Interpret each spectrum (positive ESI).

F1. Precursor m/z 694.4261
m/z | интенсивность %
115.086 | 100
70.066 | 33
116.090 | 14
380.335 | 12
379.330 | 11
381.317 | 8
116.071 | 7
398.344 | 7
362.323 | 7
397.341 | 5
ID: Fragments with one fitting formula: 116.071 C5H10NO2+, 115.086 C5H11N2O+, 70.066 C4H8N+. Possible markers: 70.066 (proline immonium). Retention time: 26.0 min.

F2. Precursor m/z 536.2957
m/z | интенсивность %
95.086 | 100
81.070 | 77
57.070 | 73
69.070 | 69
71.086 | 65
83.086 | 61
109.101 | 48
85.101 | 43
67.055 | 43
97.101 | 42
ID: Ranked ion formulas (unconfirmed): C25H47NO9P+ (score 0.69, explains 90%). Top candidate: [M+H]+ of C25H46NO9P. If C25H47NO9P+: fragment formulas: 109.101 C8H13+, 97.101 C7H13+, 95.086 C7H11+, 85.101 C6H13+, 83.086 C6H11+, 81.070 C6H9+, 71.086 C5H11+, 69.070 C5H9+, 67.055 C5H7+, 57.070 C4H9+. Retention time: 26.6 min.

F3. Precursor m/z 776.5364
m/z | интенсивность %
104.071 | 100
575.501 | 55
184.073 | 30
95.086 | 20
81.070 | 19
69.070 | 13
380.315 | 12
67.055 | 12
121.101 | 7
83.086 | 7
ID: Fragments with one fitting formula: 121.101 C9H13+, 104.071 C4H10NO2+, 95.086 C7H11+, 83.086 C6H11+, 81.070 C6H9+, 69.070 C5H9+, 67.055 C5H7+. Retention time: 26.8 min.

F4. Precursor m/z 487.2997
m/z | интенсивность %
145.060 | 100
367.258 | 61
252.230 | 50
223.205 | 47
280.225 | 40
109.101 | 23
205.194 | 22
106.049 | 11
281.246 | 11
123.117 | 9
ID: Ion C24H43N2O8+, likely [M+H]+ of C24H42N2O8; structure open. Retention time: 26.4 min.
Annotated peaks: 106.049: C3H8NO3+; 109.101: C8H13+; 123.117: C9H15+; 145.060: C5H9N2O3+; 223.205: C15H27O+; 281.246: C18H33O2+; 367.258: C20H35N2O4+ (loss of C4H8O4)

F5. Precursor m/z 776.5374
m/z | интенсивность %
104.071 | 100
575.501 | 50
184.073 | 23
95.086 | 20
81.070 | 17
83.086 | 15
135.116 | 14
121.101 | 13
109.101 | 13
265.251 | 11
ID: Fragments with one fitting formula: 135.116 C10H15+, 121.101 C9H13+, 109.101 C8H13+, 104.071 C4H10NO2+, 95.086 C7H11+, 83.086 C6H11+, 81.070 C6H9+. Retention time: 25.8 min.

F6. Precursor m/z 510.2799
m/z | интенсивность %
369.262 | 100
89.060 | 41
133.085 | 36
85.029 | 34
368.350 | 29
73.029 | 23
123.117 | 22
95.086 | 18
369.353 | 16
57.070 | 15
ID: Best ion formula, uncertain: C23H45NO9P+. Likely class: Glycerophospholipids. Retention time: 25.0 min.
Annotated peaks: 57.070: C4H9+; 73.029: C3H5O2+; 85.029: C4H5O2+; 89.060: C4H9O2+; 95.086: C7H11+; 123.117: C9H15+; 133.085: C6H13O3+; 369.262: C21H37O5+ (loss of C2H8NO4P)

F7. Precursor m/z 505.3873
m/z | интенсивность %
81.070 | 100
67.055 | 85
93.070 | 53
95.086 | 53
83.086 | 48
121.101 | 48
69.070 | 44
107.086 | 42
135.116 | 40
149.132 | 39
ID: Best ion formula, uncertain: C31H53O5+. Retention time: 26.3 min.
Annotated peaks: 67.055: C5H7+; 69.070: C5H9+; 81.070: C6H9+; 83.086: C6H11+; 93.070: C7H9+; 95.086: C7H11+; 107.086: C8H11+; 121.101: C9H13+; 135.116: C10H15+; 149.132: C11H17+

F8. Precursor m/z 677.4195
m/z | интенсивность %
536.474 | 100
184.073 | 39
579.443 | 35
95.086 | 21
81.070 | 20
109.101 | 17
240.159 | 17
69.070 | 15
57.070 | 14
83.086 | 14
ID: Fragments with one fitting formula: 109.101 C8H13+, 95.086 C7H11+, 83.086 C6H11+, 81.070 C6H9+, 69.070 C5H9+. Retention time: 26.0 min.

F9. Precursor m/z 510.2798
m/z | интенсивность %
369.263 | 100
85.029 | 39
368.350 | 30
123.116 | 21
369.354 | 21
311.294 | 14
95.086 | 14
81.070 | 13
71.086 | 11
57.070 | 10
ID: Best ion formula, uncertain: C23H45NO9P+. Likely class: Glycerophospholipids. Retention time: 25.9 min.
Annotated peaks: 57.070: C4H9+; 71.086: C5H11+; 81.070: C6H9+; 85.029: C4H5O2+; 95.086: C7H11+; 123.116: C9H15+; 311.294: C20H39O2+ (loss of C3H6NO7P); 369.263: C21H37O5+ (loss of C2H8NO4P)

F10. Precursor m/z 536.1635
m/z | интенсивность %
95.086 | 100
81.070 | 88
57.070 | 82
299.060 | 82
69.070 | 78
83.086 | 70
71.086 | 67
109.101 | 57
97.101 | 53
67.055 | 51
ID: Fragments with one fitting formula: 109.101 C8H13+, 97.101 C7H13+, 95.086 C7H11+, 83.086 C6H11+, 81.070 C6H9+, 71.086 C5H11+, 69.070 C5H9+, 67.055 C5H7+. Retention time: 24.6 min.

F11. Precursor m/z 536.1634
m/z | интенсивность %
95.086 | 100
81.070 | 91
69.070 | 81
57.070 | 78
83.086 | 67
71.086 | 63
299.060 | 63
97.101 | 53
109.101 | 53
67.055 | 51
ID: Likely siloxane background ion. This scan alone may not settle the call. Retention time: 25.0 min.

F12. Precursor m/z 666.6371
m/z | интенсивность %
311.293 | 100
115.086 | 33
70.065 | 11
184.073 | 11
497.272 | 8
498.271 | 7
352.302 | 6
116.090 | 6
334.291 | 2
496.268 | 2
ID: Best ion formula, uncertain: C42H84NO4+. Retention time: 25.1 min.
Ranked candidates for C42H84NO4 [M]+: dimethylbis[2-(octadecanoyloxy)ethyl]azanium, CCCCCCCCCCCCCCCCCC(=O)OCC[N+](C)(C)CCOC(=O)CCCCCCCCCCCCCCCCC, p=20%; dimethyl-bis[2-(16-methylheptadecanoyloxy)ethyl]azanium, CC(C)CCCCCCCCCCCCCCC(=O)OCC[N+](C)(C)CCOC(=O)CCCCCCCCCCCCCCC(C)C, p=3%; something else, p=77%
Annotated peaks: 70.065: C4H8N+; 311.293: C20H39O2+

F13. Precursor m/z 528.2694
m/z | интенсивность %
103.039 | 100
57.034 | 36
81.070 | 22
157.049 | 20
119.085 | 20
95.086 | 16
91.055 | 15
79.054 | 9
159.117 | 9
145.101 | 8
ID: Best ion formula, uncertain: C26H43NO8P+. Likely class: Glycerophospholipids. Retention time: 26.5 min.
Annotated peaks: 57.034: C3H5O+; 79.054: C6H7+; 81.070: C6H9+; 91.055: C7H7+; 95.086: C7H11+; 103.039: C4H7O3+; 119.085: C9H11+; 145.101: C11H13+; 157.049: C7H9O4+; 159.117: C12H15+

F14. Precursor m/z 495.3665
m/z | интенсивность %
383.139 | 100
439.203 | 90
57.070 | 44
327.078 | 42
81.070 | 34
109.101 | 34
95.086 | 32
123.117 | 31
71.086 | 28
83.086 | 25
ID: Fragments with one fitting formula: 123.117 C9H15+, 109.101 C8H13+, 95.086 C7H11+, 83.086 C6H11+, 81.070 C6H9+, 71.086 C5H11+. Retention time: 25.1 min.

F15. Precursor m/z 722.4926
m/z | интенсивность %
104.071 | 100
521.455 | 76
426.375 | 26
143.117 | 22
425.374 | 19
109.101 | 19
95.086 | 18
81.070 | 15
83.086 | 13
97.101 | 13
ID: Fragments with one fitting formula: 109.101 C8H13+, 104.071 C4H10NO2+, 97.101 C7H13+, 95.086 C7H11+, 83.086 C6H11+, 81.070 C6H9+. Retention time: 25.5 min.

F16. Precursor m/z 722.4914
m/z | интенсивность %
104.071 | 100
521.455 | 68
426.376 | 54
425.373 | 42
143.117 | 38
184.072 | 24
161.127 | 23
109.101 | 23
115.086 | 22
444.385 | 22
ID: Fragments with one fitting formula: 143.117 C7H15N2O+, 115.086 C5H11N2O+, 109.101 C8H13+, 104.071 C4H10NO2+. Retention time: 26.5 min.

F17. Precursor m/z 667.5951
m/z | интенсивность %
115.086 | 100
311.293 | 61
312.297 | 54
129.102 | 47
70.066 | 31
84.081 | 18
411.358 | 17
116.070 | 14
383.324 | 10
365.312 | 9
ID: Ion C40H79N2O5+, likely [M+H]+ of C40H78N2O5; structure open. Retention time: 25.3 min.
Ranked candidates for C40H78N2O5 [M+H]+: CCCCCCCCCCCCCCCCCC(=O)OC(CCCCCCCC)CCCCCCCC(=O)NC(CCCN)C(=O)O, p=21%; CCCCCCCCCCCCCCCC(=O)OC(CCCCCCCCCC)CCCCCCCC(=O)NC(CCCN)C(=O)O, p=20%; CCCCCCCCCCCCCCCCC(=O)OC(CCCCCCCCC)CCCCCCCC(=O)NC(CCCN)C(=O)O, p=4%; something else, p=55%
Annotated peaks: 70.066: C4H8N+; 84.081: C5H10N+; 115.086: C5H11N2O+; 116.070: C5H10NO2+; 129.102: C6H13N2O+; 311.293: C20H39O2+; 411.358: C24H47N2O3+

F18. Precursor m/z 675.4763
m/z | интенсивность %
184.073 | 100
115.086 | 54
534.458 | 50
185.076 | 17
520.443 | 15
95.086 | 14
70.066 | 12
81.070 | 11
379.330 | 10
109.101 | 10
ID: Composition C36H69NO8P+; not identified further. The selected precursor is its M+1 isotope peak. Retention time: 26.6 min.

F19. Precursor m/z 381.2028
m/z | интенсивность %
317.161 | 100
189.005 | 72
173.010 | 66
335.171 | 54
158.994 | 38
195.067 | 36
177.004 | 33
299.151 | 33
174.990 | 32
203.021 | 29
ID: Unassigned. Retention time: 24.9 min.

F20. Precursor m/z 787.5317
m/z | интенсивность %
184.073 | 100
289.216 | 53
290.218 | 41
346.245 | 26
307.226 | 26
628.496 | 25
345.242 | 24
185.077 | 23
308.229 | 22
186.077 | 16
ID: Not annotated. Retention time: 24.9 min.

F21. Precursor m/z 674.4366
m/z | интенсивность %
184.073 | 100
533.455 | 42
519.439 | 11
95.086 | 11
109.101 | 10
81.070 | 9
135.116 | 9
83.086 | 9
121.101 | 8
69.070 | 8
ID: Ranked ion formulas (unconfirmed): C35H65NO9P+ (score 0.31, explains 97%). Fragments with one fitting formula: 135.116 C10H15+, 121.101 C9H13+, 109.101 C8H13+, 95.086 C7H11+, 83.086 C6H11+, 81.070 C6H9+, 69.070 C5H9+. Retention time: 27.0 min.

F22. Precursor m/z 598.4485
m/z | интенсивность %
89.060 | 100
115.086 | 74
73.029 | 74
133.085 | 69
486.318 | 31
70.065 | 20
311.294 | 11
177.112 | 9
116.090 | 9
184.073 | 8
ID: Fragments with one fitting formula: 133.085 C6H13O3+, 115.086 C5H11N2O+, 89.060 C4H9O2+, 73.029 C3H5O2+, 70.065 C4H8N+. Possible markers: 133.085 (polyethylene glycol unit), 89.060 (polyethylene glycol unit), 70.065 (proline immonium). Retention time: 24.9 min.

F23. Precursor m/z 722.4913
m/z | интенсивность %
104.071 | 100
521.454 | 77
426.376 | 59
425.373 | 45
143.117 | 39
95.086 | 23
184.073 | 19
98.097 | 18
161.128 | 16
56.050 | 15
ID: Fragments with one fitting formula: 161.128 C7H17N2O2+, 143.117 C7H15N2O+, 104.071 C4H10NO2+, 98.097 C6H12N+, 95.086 C7H11+. Retention time: 26.0 min.

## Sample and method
Sample origin: Loktanella acticola
MS platform: Q Exactive Plus
Preparation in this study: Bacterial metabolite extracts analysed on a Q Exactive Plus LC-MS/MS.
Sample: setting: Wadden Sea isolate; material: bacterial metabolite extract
Data set: microbeMASST submission MPI Bremen
